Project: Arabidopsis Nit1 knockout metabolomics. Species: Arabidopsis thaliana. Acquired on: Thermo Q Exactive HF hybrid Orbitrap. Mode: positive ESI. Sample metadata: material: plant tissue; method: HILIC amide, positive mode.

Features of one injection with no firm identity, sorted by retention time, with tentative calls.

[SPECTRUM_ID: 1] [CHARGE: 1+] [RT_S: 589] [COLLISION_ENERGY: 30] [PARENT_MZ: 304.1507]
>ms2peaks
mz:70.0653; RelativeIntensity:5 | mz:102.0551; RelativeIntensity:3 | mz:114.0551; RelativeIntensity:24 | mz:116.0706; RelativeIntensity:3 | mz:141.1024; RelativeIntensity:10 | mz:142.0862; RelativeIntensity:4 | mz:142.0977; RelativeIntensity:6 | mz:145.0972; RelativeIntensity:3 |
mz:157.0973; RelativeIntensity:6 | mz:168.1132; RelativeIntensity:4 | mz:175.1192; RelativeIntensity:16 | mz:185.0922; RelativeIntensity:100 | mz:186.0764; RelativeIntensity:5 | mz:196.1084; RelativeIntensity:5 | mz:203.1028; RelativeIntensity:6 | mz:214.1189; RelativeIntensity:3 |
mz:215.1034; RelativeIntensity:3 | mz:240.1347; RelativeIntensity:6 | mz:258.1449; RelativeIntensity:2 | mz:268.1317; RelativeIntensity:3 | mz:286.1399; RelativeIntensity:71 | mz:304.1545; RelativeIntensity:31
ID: [M+H]+ of C12H21N3O6, probably Nicotianamine, NC(CCNC(CCN1CCC1C(=O)O)C(=O)O)C(=O)O. Class: Carboxylic acids and derivatives.
Structure candidates for C12H21N3O6 [M+H]+, most likely first: Nicotianamine, NC(CCNC(CCN1CCC1C(=O)O)C(=O)O)C(=O)O: 75%; something else: 25%

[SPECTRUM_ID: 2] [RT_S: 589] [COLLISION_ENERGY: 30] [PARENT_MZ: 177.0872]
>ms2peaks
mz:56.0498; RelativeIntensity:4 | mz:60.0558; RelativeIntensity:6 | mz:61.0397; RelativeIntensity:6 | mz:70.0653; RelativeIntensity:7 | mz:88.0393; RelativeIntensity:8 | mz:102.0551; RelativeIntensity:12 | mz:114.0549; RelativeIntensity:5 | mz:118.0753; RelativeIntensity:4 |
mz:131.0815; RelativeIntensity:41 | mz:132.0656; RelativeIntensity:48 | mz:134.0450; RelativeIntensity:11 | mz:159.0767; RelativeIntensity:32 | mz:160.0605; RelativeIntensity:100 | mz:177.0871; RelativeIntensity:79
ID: [M+H]+ of C6H12N2O4, probably 2-[2-aminoethyl(carboxymethyl)amino]acetic acid, NCCN(CC(=O)O)CC(=O)O. Class: Carboxylic acids and derivatives.
Structure candidates for C6H12N2O4 [M+H]+, most likely first: 2-[2-aminoethyl(carboxymethyl)amino]acetic acid, NCCN(CC(=O)O)CC(=O)O: 71%; Ethylenediaminediacetic acid, O=C(O)CNCCNCC(=O)O: 4%; something else: 25%

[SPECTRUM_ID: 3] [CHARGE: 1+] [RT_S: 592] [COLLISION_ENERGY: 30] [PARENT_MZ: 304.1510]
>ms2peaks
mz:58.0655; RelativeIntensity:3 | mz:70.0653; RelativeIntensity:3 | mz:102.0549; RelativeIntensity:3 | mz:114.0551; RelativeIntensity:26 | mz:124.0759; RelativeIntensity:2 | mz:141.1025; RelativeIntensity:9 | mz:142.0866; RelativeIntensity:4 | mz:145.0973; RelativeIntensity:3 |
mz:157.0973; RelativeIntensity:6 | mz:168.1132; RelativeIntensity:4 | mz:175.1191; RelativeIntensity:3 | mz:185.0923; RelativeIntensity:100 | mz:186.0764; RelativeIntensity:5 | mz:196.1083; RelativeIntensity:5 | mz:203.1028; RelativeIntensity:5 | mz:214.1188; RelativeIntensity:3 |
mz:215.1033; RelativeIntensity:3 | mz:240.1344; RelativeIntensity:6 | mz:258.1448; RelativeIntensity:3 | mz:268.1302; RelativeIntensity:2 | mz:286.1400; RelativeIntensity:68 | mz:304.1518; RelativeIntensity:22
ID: [M+H]+ of C12H21N3O6, probably Nicotianamine, NC(CCNC(CCN1CCC1C(=O)O)C(=O)O)C(=O)O. Class: Carboxylic acids and derivatives.
Structure candidates for C12H21N3O6 [M+H]+, most likely first: Nicotianamine, NC(CCNC(CCN1CCC1C(=O)O)C(=O)O)C(=O)O: 76%; something else: 24%

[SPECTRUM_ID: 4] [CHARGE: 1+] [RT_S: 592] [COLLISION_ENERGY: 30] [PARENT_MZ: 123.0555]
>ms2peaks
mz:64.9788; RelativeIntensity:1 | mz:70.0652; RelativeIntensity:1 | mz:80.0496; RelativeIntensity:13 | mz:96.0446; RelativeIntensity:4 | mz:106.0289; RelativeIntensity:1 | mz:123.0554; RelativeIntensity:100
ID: [M+H]+ of C6H6N2O, probably Nicotinamide, NC(=O)c1cccnc1. Class: Pyridines and derivatives.
Structure candidates for C6H6N2O [M+H]+, most likely first: Nicotinamide, NC(=O)c1cccnc1: 75%; something else: 25%

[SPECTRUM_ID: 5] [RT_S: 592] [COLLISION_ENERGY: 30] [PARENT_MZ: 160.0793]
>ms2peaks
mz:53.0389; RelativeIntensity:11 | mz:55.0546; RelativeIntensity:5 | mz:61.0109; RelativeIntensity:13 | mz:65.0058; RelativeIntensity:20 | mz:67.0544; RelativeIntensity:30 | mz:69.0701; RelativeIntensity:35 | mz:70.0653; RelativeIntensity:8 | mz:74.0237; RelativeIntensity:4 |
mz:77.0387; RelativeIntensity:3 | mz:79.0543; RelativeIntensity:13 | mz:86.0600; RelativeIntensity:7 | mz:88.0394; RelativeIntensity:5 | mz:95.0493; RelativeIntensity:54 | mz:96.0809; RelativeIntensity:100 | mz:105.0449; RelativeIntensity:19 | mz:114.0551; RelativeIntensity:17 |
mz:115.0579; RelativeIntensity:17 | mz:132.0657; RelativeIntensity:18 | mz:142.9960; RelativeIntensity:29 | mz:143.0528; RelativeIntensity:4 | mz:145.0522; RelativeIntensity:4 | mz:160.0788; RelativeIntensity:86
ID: Tentatively 6-methylsulfinylhexanenitrile, C[S+]([O-])CCCCCC#N (C7H13NOS, [M+H]+).
Structure candidates for C7H13NOS [M+H]+, most likely first: 6-methylsulfinylhexanenitrile, C[S+]([O-])CCCCCC#N: 50%; 6-(methylthio)hexanenitrile oxide, CSCCCCCC#[N+][O-]: 7%; something else: 43%

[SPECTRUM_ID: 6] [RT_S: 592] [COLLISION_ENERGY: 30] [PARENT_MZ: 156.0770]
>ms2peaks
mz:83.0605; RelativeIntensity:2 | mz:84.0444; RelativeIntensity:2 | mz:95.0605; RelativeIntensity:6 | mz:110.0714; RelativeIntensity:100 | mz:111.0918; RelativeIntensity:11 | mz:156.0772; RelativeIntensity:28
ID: [M+H]+ of C6H9N3O2, probably histidine, NC(Cc1c[nH]cn1)C(=O)O. Class: Carboxylic acids and derivatives.
Structure candidates for C6H9N3O2 [M+H]+, most likely first: histidine, NC(Cc1c[nH]cn1)C(=O)O: 89%; something else: 11%

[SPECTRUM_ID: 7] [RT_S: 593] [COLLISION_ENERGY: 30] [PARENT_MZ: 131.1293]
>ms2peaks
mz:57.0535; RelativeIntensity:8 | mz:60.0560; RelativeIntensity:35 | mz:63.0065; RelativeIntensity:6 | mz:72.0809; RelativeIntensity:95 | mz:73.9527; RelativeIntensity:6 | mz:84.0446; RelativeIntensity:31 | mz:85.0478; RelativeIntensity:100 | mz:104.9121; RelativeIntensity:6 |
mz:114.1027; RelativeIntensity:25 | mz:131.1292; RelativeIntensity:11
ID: Fragments: 114.1027 C5H12N3+, 72.0809 C4H10N+. Ion formula C5H15N4+; adduct and structure open. Class: Organonitrogen compounds.

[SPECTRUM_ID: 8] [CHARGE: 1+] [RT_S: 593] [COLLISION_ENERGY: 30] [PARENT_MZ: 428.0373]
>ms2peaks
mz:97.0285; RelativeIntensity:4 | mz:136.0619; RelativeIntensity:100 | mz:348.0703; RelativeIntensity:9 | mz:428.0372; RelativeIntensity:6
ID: Fragments: 348.0703 C10H15N5O7P+, 136.0619 C5H6N5+. Tentatively Adenosine 5'-diphosphate, Nc1ncnc2c1ncn2C1OC(COP(=O)(O)OP(=O)(O)O)C(O)C1O (C10H15N5O10P2, [M+H]+). Class: Purine nucleotides.
Structure candidates for C10H15N5O10P2 [M+H]+, most likely first: Adenosine 5'-diphosphate, Nc1ncnc2c1ncn2C1OC(COP(=O)(O)OP(=O)(O)O)C(O)C1O: 69%; Adenosine 3',5'-diphosphate, Nc1ncnc2c1ncn2C1OC(COP(=O)(O)O)C(OP(=O)(O)O)C1O: 5%; something else: 26%

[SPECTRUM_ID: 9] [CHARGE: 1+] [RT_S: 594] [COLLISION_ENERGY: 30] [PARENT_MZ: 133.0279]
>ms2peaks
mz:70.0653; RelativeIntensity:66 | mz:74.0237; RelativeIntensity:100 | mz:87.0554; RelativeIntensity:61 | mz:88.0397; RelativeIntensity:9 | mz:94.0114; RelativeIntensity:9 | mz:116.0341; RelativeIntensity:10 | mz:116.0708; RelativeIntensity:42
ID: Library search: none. No confident formula. By mass alone: 70.0653 C4H8N+. Often a marker: 70.0653 (proline immonium); isomers are possible.

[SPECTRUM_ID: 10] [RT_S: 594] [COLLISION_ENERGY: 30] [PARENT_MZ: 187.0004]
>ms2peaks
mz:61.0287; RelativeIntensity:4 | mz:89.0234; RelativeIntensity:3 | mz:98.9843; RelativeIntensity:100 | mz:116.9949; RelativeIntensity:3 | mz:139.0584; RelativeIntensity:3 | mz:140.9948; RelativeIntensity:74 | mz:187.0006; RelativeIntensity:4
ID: [M+H]+ of C3H7O7P, probably 3-phosphoglyceric acid, O=C(O)C(O)COP(=O)(O)O. Class: Organooxygen compounds.
Structure candidates for C3H7O7P [M+H]+, most likely first: 3-phosphoglyceric acid, O=C(O)C(O)COP(=O)(O)O: 72%; 2-phosphoglyceric acid, O=C(O)C(CO)OP(=O)(O)O: 7%; something else: 21%

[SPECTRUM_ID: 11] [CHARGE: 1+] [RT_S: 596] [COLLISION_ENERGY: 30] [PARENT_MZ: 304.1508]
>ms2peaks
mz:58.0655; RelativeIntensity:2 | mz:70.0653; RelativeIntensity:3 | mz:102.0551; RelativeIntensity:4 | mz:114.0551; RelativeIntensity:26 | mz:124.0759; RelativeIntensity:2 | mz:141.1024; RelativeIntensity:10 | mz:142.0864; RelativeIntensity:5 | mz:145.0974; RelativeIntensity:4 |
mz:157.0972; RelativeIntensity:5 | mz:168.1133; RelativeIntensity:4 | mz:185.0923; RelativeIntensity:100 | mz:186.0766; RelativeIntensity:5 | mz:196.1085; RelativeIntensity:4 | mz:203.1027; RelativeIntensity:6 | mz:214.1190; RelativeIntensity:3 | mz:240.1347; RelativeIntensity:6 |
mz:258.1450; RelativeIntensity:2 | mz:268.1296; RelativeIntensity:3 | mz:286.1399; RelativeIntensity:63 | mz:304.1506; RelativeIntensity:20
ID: [M+H]+ of C12H21N3O6, probably Nicotianamine, NC(CCNC(CCN1CCC1C(=O)O)C(=O)O)C(=O)O. Class: Carboxylic acids and derivatives.
Structure candidates for C12H21N3O6 [M+H]+, most likely first: Nicotianamine, NC(CCNC(CCN1CCC1C(=O)O)C(=O)O)C(=O)O: 76%; something else: 24%

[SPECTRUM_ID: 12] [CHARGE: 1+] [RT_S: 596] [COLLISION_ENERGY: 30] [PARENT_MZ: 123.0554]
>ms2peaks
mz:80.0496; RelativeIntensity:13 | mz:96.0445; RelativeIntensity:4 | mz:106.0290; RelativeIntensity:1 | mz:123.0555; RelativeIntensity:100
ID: Fragments: 106.0290 C6H4NO+, 96.0445 C5H6NO+, 80.0496 C5H6N+. [M+H]+ of C6H6N2O, probably Nicotinamide, NC(=O)c1cccnc1. Class: Pyridines and derivatives.
Structure candidates for C6H6N2O [M+H]+, most likely first: Nicotinamide, NC(=O)c1cccnc1: 75%; something else: 25%

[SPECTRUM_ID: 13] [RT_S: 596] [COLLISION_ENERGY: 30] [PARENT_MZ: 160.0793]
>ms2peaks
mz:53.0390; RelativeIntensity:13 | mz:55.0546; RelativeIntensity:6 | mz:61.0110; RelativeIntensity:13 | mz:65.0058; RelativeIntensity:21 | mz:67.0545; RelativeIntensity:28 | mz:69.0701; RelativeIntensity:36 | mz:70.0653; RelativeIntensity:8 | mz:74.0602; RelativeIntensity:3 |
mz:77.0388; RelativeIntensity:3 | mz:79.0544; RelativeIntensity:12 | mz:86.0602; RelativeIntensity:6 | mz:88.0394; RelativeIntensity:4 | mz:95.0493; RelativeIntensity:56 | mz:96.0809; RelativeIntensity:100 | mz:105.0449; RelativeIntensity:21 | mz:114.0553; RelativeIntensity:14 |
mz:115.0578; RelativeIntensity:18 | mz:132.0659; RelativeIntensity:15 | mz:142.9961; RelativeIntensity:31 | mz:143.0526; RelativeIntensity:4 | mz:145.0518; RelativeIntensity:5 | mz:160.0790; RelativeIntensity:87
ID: Main product ions: 96.0809 C6H10N+, 95.0493 C6H7O+. Tentatively 6-methylsulfinylhexanenitrile, C[S+]([O-])CCCCCC#N (C7H13NOS, [M+H]+).
Structure candidates for C7H13NOS [M+H]+, most likely first: 6-methylsulfinylhexanenitrile, C[S+]([O-])CCCCCC#N: 51%; 6-(methylthio)hexanenitrile oxide, CSCCCCCC#[N+][O-]: 7%; something else: 42%

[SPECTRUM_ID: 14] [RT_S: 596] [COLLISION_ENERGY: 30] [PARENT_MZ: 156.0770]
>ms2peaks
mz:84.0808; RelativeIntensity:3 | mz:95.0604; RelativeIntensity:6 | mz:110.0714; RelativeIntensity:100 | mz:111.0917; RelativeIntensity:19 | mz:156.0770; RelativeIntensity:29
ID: Fragments: 110.0714 C5H8N3+, 95.0604 C5H7N2+. [M+H]+ of C6H9N3O2, probably histidine, NC(Cc1c[nH]cn1)C(=O)O. Class: Carboxylic acids and derivatives.
Structure candidates for C6H9N3O2 [M+H]+, most likely first: histidine, NC(Cc1c[nH]cn1)C(=O)O: 88%; something else: 12%

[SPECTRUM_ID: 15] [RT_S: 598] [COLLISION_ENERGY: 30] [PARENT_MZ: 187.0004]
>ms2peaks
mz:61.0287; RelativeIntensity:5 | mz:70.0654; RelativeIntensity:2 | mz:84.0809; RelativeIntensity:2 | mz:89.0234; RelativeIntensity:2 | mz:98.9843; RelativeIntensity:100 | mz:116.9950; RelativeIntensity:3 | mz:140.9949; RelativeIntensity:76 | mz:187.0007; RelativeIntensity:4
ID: [M+H]+ of C3H7O7P, probably 3-phosphoglyceric acid, O=C(O)C(O)COP(=O)(O)O. Class: Organooxygen compounds.
Structure candidates for C3H7O7P [M+H]+, most likely first: 3-phosphoglyceric acid, O=C(O)C(O)COP(=O)(O)O: 72%; 2-phosphoglyceric acid, O=C(O)C(CO)OP(=O)(O)O: 7%; something else: 21%

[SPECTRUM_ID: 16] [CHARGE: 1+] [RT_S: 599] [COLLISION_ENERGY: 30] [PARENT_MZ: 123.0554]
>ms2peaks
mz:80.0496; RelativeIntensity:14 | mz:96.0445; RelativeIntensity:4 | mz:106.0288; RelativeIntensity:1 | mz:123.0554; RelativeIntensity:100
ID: [M+H]+ of C6H6N2O, probably Nicotinamide, NC(=O)c1cccnc1. Class: Pyridines and derivatives.
Structure candidates for C6H6N2O [M+H]+, most likely first: Nicotinamide, NC(=O)c1cccnc1: 75%; something else: 25%

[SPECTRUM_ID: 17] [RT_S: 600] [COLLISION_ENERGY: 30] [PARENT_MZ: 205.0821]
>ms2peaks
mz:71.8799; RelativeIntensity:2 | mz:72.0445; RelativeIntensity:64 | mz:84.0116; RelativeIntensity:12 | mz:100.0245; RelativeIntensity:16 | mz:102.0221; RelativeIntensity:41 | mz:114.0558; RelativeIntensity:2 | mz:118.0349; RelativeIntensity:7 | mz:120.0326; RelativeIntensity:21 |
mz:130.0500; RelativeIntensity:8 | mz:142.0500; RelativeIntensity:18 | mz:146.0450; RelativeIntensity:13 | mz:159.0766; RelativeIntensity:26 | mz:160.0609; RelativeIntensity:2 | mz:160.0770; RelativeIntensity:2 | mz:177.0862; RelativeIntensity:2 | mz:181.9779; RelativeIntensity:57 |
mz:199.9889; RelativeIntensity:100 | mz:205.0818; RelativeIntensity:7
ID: C7H13N2O5+; most likely C7H12N2O5 as [M+H]+. No structure assigned. Some main peaks are unassigned, so the spectrum may be mixed.

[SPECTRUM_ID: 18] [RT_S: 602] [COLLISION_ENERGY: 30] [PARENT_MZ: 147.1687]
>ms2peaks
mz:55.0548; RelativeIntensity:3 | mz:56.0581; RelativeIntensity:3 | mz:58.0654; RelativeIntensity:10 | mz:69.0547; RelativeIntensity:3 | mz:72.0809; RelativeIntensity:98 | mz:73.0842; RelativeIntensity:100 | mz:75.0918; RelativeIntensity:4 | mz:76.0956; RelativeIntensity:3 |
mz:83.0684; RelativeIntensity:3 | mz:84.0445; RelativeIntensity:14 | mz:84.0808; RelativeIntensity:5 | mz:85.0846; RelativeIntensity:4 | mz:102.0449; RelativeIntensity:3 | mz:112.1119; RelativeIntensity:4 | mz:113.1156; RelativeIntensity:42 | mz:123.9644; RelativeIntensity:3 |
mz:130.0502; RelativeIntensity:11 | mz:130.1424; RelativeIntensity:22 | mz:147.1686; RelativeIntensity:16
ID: Ion formula C7H20N3+; adduct and structure open. What was isolated is the M+1 isotope of that ion.

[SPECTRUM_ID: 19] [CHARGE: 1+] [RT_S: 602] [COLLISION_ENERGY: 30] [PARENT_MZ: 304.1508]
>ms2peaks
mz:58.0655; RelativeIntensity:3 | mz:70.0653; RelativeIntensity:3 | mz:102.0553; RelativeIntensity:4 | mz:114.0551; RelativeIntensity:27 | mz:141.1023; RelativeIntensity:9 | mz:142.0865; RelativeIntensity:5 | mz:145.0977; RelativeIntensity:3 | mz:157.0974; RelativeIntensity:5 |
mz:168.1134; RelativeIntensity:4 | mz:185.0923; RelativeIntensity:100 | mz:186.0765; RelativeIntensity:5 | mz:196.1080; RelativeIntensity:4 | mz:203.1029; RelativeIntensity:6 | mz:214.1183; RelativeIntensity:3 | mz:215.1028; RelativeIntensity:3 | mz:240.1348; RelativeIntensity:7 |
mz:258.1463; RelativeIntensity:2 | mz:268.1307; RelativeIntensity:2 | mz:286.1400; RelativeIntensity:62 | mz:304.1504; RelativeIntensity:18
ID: Main product ions: 286.1400 C12H20N3O5+, 185.0923 C8H13N2O3+, 114.0551 C5H8NO2+. [M+H]+ of C12H21N3O6, probably Nicotianamine, NC(CCNC(CCN1CCC1C(=O)O)C(=O)O)C(=O)O. Class: Carboxylic acids and derivatives.
Structure candidates for C12H21N3O6 [M+H]+, most likely first: Nicotianamine, NC(CCNC(CCN1CCC1C(=O)O)C(=O)O)C(=O)O: 76%; something else: 24%

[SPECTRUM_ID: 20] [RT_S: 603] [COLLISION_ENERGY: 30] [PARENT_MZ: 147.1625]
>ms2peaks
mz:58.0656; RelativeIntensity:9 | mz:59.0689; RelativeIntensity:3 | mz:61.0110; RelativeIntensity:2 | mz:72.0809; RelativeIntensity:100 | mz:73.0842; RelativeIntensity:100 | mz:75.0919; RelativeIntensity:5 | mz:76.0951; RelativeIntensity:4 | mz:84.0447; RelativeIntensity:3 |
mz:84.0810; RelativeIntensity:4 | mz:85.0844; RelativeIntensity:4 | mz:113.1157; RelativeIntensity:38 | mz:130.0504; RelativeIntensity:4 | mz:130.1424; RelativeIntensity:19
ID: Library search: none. No confident formula. By mass alone: 72.0809 C4H10N+, 58.0656 C3H8N+. The spectrum may be mixed.

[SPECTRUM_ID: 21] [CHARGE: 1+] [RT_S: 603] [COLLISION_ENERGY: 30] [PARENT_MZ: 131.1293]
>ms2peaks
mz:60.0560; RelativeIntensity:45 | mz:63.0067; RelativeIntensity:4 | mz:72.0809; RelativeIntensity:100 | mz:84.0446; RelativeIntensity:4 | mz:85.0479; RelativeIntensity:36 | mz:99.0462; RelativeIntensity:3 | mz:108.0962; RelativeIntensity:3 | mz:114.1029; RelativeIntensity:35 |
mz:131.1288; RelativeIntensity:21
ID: Main product ions: 114.1029 C5H12N3+, 72.0809 C4H10N+. [M+H]+ of C5H14N4; probably Agmatine, N=C(N)NCCCCN or a near isomer. Class: Organonitrogen compounds.
Structure candidates for C5H14N4 [M+H]+, most likely first: Agmatine, N=C(N)NCCCCN: 45%; something else: 55%

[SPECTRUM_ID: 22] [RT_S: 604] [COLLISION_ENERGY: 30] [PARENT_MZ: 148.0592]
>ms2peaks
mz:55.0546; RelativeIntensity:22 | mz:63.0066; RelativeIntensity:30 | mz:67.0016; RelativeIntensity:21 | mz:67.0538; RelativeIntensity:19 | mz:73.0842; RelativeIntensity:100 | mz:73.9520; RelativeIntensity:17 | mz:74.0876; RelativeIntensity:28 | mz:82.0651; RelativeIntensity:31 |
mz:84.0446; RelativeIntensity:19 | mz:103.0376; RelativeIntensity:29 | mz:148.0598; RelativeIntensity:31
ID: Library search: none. No confident formula. Neutral losses: CH3NO to 103.0376. By mass alone: 84.0446 C4H6NO+, 82.0651 C5H8N+. Often a marker: 84.0446 (glutamate or glutamine fragment); isomers are possible.
